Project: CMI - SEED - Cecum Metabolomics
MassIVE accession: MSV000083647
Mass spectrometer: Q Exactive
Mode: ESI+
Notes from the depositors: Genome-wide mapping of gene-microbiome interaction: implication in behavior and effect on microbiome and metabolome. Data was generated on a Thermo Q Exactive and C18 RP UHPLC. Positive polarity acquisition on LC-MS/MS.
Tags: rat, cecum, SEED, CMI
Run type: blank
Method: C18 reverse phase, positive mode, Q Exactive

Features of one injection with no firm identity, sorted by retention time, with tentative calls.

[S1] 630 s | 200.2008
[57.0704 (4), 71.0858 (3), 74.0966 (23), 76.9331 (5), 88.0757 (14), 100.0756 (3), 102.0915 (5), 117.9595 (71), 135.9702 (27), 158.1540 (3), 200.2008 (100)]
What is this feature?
C12H26NO+; most likely C12H25NO as [M+H]+. No structure assigned.

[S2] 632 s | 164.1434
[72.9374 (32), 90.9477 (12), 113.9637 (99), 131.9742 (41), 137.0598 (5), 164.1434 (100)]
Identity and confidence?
Likely inorganic or metal-containing ion.

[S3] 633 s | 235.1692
[57.0703 (19) [C4H9+], 65.0982 (1), 148.9769 (1), 154.8952 (1), 170.9452 (1), 179.1064 (21) [C11H15O2+ loss of C4H8], 235.1691 (100) [precursor]]
What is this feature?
Tentatively 3,5-Ditert-butyl-4-hydroxybenzaldehyde, CC(C)(C)c1cc(C=O)cc(C(C)(C)C)c1O (C15H22O2, [M+H]+).
Candidates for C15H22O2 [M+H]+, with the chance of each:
3,5-Ditert-butyl-4-hydroxybenzaldehyde, CC(C)(C)c1cc(C=O)cc(C(C)(C)C)c1O (0.61)
3,5-Di-tert-butylsalicylaldehyde, CC(C)(C)c1cc(C=O)c(O)c(C(C)(C)C)c1 (0.07)
6-tert-butyl-2,2-dimethyl-3,4-dihydrochromen-7-ol, CC1(C)CCc2cc(C(C)(C)C)c(O)cc2O1 (0.03)
other (0.29)

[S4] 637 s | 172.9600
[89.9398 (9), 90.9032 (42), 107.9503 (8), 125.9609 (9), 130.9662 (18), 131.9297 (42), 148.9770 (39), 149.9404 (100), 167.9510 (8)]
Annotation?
Likely inorganic or metal-containing ion.

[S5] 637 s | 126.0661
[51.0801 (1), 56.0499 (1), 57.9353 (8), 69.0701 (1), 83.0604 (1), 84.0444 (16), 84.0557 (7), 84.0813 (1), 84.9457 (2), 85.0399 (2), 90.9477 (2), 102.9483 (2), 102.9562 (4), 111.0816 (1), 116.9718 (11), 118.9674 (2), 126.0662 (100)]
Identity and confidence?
C5H8N3O+; most likely C5H7N3O as [M+H]+. No structure assigned.

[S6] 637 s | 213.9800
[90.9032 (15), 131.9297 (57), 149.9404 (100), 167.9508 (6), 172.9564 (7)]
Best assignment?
Likely inorganic or metal-containing ion.

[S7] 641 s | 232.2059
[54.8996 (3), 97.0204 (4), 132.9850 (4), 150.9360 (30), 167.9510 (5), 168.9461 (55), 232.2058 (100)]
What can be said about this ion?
Ion formula C16H26N+; adduct and structure open. A better scan would help confirm this.

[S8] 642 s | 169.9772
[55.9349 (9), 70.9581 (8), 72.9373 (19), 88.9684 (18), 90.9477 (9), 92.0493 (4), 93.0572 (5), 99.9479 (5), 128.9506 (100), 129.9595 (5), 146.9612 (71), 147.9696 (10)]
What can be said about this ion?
Likely inorganic or metal-containing ion.
